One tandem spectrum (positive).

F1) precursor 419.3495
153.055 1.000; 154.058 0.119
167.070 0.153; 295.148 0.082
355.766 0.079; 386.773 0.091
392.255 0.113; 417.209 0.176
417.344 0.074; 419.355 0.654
No confident match or formula. Observed at 12.5 min.

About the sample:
Acquired on: maXis
Run type: pooled QC
Title: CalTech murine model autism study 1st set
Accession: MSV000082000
